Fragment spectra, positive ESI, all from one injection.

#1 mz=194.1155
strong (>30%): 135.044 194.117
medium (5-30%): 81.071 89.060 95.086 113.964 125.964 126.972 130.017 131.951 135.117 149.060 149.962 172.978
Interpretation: Reads as inorganic or metal-containing ion. This scan alone may not settle the call. RT 4.1 min.

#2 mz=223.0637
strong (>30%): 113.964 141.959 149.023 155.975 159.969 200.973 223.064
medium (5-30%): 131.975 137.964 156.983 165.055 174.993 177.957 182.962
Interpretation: Reads as inorganic or metal-containing ion. RT 4.1 min.

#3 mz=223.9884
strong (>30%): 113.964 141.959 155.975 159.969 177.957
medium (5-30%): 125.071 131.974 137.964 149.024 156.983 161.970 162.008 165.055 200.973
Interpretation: Reads as inorganic or metal-containing ion. RT 4.2 min.

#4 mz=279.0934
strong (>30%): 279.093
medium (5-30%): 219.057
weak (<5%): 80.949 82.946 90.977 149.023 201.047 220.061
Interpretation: Best ion formula, uncertain: C18H16OP+. RT 4.2 min.

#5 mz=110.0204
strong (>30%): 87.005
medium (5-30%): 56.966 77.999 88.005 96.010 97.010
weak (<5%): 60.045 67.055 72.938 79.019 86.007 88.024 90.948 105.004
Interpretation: Reads as magnesium adduct ion (MgC2H4N3O+). This scan alone may not settle the call. RT 4.2 min.

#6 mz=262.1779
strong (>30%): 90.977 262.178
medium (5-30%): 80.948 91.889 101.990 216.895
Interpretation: Reads as inorganic or metal-containing ion. This scan alone may not settle the call. RT 4.2 min.

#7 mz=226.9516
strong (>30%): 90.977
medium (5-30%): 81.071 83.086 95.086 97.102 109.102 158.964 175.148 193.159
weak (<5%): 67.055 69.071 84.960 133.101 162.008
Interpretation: Reads as salt cluster ion (C3HO4F3Na3+). RT 4.3 min.

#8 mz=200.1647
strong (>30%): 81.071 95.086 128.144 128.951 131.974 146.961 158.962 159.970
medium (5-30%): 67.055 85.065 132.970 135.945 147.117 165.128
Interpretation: Best ion formula, uncertain: C11H22NO2+. This scan alone may not settle the call. Much of the strong signal is not assigned to this ion. RT 4.3 min.

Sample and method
MS platform: Q Exactive
Study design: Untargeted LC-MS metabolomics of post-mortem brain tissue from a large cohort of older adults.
Run type: blank
Title: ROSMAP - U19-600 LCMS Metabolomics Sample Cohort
